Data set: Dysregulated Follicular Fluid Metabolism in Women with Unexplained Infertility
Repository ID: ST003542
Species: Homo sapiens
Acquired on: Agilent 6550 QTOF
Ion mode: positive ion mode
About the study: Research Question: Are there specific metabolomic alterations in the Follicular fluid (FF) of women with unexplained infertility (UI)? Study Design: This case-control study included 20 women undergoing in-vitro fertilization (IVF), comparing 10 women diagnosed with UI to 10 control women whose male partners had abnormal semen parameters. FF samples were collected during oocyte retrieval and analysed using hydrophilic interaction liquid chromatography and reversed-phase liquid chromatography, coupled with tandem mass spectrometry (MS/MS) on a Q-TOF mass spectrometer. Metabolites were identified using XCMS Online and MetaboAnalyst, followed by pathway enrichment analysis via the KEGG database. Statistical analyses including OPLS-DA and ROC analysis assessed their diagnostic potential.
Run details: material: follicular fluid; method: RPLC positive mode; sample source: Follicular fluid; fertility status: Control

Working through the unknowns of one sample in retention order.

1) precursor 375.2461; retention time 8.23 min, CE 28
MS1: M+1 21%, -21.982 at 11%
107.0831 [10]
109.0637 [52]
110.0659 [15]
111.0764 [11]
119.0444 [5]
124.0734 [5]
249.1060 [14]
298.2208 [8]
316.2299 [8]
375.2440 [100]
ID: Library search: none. Formula: undetermined.

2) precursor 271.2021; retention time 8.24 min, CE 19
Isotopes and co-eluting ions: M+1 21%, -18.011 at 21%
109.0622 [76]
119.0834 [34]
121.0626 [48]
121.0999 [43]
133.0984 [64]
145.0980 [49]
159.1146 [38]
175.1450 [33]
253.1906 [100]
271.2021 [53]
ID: Tentative composition C19H27O+. This scan alone may not settle the call. Some main peaks are unassigned, so the spectrum may be mixed.

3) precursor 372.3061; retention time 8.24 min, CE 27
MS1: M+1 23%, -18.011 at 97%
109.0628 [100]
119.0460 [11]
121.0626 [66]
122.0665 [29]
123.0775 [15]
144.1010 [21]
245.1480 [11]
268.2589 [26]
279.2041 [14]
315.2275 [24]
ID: Tentative composition C21H42NO4+. This scan alone may not settle the call. Some main peaks are unassigned, so the spectrum may be mixed.

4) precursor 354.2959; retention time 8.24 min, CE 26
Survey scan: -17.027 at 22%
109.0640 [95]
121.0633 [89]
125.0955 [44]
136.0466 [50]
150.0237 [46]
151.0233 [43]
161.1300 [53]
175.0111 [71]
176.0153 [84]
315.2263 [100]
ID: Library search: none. Formula: undetermined. Fragments with one fitting formula: 125.0955 C8H13O+, 109.0640 C7H9O+.

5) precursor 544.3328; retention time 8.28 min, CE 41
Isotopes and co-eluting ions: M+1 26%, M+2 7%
104.1050 [43]
124.9979 [18] (C2H6O4P+)
146.9797 [7]
166.0591 [5]
184.0708 [100] (C5H15NO4P+)
185.0732 [4]
ID: Probably LPC 20:4, C28H50NO7P, as [M+H]+. This scan alone may not settle the call.

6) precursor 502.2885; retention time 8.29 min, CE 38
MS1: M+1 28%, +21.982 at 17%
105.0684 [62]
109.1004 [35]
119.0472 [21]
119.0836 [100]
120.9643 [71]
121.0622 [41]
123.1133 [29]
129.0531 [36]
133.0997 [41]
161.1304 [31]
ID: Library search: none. Formula: undetermined. Fragments with one fitting formula: 161.1304 C12H17+, 133.0997 C10H13+, 119.0836 C9H11+, 109.1004 C8H13+, 105.0684 C8H9+.

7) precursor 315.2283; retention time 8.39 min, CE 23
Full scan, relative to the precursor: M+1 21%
109.0637 [100] (C7H9O+)
109.0966 [4]
119.0824 [4]
121.1001 [7] (C9H13+)
123.0788 [10] (C8H11O+)
147.1151 [7] (C11H15+)
149.1287 [3]
297.2151 [6]
315.2252 [9]
ID: [M+H]+ of C21H30O2; best candidate, uncertain: progesterone, CC(=O)C1CCC2C3CCC4=CC(=O)CCC4(C)C3CCC12C. Class: Steroids and steroid derivatives.
Ranked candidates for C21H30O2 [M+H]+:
- progesterone, CC(=O)C1CCC2C3CCC4=CC(=O)CCC4(C)C3CCC12C 0.57
- C=C1CCC(O)CC1=CC=C1CCCC2(C)C(C(C)=O)CCC12 0.08
- CC(=O)C1CCC2C1CCC1(C)C2CCC2=CC(=O)CCC21C 0.07
- CC(C)C12CCC3C(CCC4=CC(=O)CCC43C)C1CCC2=O 0.04
- none of these 0.24

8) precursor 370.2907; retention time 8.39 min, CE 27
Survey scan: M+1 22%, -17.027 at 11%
103.0565 [5]
105.0674 [5]
121.0629 [100] (C8H9O+)
123.1133 [4]
135.1124 [8]
139.0726 [9]
165.0611 [4]
165.0881 [35]
175.0734 [5] (C11H11O2+)
268.2565 [5]
ID: Tentative composition C21H40NO4+. This scan alone may not settle the call.

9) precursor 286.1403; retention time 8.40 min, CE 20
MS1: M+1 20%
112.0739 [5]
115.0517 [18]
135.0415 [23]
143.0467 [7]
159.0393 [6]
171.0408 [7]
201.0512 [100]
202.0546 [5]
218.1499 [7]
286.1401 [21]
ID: Ion formula C17H20NO3+; adduct and structure open. This scan alone may not settle the call. Some main peaks are unassigned, so the spectrum may be mixed.

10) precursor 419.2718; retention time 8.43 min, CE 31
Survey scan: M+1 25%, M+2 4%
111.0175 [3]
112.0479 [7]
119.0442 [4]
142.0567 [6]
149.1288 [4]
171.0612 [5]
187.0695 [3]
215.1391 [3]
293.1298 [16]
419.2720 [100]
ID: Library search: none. Formula: undetermined. Fragments with one fitting formula: 111.0175 C4H3N2O2+.

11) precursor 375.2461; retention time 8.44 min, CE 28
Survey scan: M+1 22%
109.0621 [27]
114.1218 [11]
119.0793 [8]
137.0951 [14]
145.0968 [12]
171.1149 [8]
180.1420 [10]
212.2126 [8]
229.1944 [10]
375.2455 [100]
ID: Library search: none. Formula: undetermined. Fragments with one fitting formula: 171.1149 C13H15+, 137.0951 C9H13O+.

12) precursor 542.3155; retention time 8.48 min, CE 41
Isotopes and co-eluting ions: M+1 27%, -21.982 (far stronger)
104.1056 [100] (C5H14NO+)
109.0964 [4]
123.1247 [3]
124.9973 [7]
133.0991 [7] (C10H13+)
146.9805 [29] (C2H5NaO4P+)
184.0704 [21]
337.2669 [14] (C19H38NaO3+)
483.2445 [6] (C23H41NaO7P+ (loss of C3H9N))
ID: Probably LPC 18:2, C26H50NO7P, as [M+Na]+. Another ion of the same compound would help confirm this.

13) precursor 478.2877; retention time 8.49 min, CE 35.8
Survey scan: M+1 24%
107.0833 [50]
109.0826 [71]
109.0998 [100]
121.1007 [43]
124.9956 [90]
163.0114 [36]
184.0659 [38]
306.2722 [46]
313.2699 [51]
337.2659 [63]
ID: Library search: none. Formula: undetermined. Fragments with one fitting formula: 121.1007 C9H13+, 109.0998 C8H13+.

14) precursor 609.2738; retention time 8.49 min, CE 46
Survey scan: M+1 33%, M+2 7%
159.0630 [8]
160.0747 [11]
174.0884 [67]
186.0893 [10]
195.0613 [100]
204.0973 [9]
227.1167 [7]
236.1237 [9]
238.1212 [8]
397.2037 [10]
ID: Ion formula C33H41N2O9+; adduct and structure open.

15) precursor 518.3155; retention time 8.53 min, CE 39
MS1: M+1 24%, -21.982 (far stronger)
104.1059 [100] (C5H14NO+)
109.0983 [9]
146.9788 [30]
166.0598 [4]
176.9882 [4]
184.0704 [36]
185.0737 [4]
239.2305 [4]
313.2667 [8]
459.2455 [7] (C21H41NaO7P+ (loss of C3H9N))
ID: Tentatively the lipid LPC 16:0 (C24H50NO7P, [M+Na]+). Another ion of the same compound would help confirm this.

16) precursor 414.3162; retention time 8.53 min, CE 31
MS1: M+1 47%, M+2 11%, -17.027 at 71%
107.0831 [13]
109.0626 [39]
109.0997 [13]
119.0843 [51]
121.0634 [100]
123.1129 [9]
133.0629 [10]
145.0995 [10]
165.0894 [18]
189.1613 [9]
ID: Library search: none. Formula: undetermined. Fragments with one fitting formula: 145.0995 C11H13+, 119.0843 C9H11+, 109.0997 C8H13+.

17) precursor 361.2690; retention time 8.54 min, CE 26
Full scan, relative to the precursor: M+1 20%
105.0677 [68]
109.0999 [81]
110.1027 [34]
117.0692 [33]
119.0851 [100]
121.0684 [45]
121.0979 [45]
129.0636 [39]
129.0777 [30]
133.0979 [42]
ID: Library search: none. Formula: undetermined. Fragments with one fitting formula: 119.0851 C9H11+, 117.0692 C9H9+, 109.0999 C8H13+.

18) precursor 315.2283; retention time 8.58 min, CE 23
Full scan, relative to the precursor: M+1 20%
105.0676 [4]
109.0635 [100] (C7H9O+)
121.0615 [5]
123.0786 [8] (C8H11O+)
147.1118 [4]
159.1149 [4]
173.1270 [6]
255.2074 [6] (C19H27+ (loss of C2H4O2))
297.2181 [6] (C21H29O+ (loss of H2O))
315.2265 [8] (C21H31O2+ (precursor))
ID: [M+H]+ of C21H30O2; best candidate, uncertain: progesterone, CC(=O)C1CCC2C3CCC4=CC(=O)CCC4(C)C3CCC12C.
Ranked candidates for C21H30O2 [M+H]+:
- progesterone, CC(=O)C1CCC2C3CCC4=CC(=O)CCC4(C)C3CCC12C 0.57
- C=C1CCC(O)CC1=CC=C1CCCC2(C)C(C(C)=O)CCC12 0.08
- CC(=O)C1CCC2C1CCC1(C)C2CCC2=CC(=O)CCC21C 0.07
- CC(C)C12CCC3C(CCC4=CC(=O)CCC43C)C1CCC2=O 0.04
- none of these 0.24

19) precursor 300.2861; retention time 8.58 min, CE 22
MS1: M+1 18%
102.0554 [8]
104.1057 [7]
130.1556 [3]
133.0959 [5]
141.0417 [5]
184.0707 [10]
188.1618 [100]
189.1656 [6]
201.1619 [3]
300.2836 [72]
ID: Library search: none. Candidate ion formulas, none certain: C18H38NO2+ (33% of fragment height).

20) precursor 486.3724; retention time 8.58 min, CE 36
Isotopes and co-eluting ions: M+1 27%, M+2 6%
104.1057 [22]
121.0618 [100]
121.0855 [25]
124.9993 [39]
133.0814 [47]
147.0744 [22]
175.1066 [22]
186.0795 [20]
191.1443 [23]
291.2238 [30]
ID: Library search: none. Formula: undetermined. Fragments with one fitting formula: 147.0744 C5H11N2O3+, 121.0855 C5H13O3+, 104.1057 C5H14NO+.

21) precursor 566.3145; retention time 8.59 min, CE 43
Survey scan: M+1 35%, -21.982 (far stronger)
104.1056 [100] (C5H14NO+)
105.0655 [7]
105.1086 [7]
129.0521 [10] (C4H10NaO3+)
146.9814 [44] (C2H5NaO4P+)
166.0591 [8]
184.0672 [12]
246.0428 [16]
383.2489 [6]
507.2487 [15]
ID: Tentative composition C28H50NNaO7P+. This scan alone may not settle the call.

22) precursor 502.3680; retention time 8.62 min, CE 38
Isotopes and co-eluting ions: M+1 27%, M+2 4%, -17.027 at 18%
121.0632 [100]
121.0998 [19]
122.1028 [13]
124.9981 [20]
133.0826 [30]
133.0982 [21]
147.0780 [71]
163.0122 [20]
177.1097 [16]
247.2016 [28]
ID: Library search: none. Formula: undetermined. Fragments with one fitting formula: 121.0998 C9H13+.

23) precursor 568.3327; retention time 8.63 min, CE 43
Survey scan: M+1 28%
104.1055 [69] (C5H14NO+)
124.9978 [22] (C2H6O4P+)
133.1023 [3]
146.9798 [7]
166.0582 [7]
184.0709 [100] (C5H15NO4P+)
ID: Ion C30H51NO7P+, likely [M+H]+ of C30H50NO7P; structure open.

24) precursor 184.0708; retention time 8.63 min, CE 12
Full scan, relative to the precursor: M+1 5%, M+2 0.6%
104.1072 [10]
124.9984 [49] (C2H6O4P+ (loss of C3H9N))
126.9611 [2]
166.0552 [3]
184.0717 [100] (C5H15NO4P+ (precursor))
ID: Ion formula C5H15NO4P+; adduct and structure open. This scan alone may not settle the call.

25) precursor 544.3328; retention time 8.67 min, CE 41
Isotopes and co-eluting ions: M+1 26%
104.1061 [75] (C5H14NO+)
105.1096 [3]
124.9986 [28] (C2H6O4P+)
166.0607 [7] (C5H13NO3P+)
184.0713 [100] (C5H15NO4P+)
ID: Probably LPC 20:4, C28H50NO7P, as [M+H]+.

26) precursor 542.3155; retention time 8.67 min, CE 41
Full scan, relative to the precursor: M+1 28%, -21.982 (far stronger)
103.0706 [5]
104.1055 [100] (C5H14NO+)
109.0965 [6]
121.0992 [8] (C9H13+)
124.9977 [10]
136.9325 [6]
146.9788 [36]
184.0701 [22]
221.1515 [3]
483.2399 [12]
ID: Probably LPC 18:2, C26H50NO7P, as [M+Na]+.

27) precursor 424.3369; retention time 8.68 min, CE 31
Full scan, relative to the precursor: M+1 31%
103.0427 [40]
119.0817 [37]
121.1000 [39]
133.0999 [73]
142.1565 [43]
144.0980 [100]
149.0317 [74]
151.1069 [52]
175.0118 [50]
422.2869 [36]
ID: Tentative composition C25H46NO4+. This scan alone may not settle the call. Some main peaks are unassigned, so the spectrum may be mixed.

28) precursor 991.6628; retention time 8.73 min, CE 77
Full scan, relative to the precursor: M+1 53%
104.1050 [74]
124.9982 [17] (C2H6O4P+)
184.0711 [100] (C5H15NO4P+)
184.8464 [6]
185.0974 [10]
199.0299 [14]
417.2353 [6]
476.2988 [5]
ID: Tentative composition C48H101N2O14P2+.

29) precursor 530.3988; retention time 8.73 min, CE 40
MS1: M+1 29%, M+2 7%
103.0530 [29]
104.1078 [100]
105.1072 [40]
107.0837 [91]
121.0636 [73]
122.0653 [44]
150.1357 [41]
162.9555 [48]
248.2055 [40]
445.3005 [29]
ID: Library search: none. Formula: undetermined. Fragments with one fitting formula: 103.0530 C8H7+.

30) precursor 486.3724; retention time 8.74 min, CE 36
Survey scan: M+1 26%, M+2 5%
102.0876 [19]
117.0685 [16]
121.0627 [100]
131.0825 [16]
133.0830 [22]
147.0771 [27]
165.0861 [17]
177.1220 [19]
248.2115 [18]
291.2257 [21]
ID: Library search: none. Formula: undetermined. Fragments with one fitting formula: 117.0685 C9H9+.
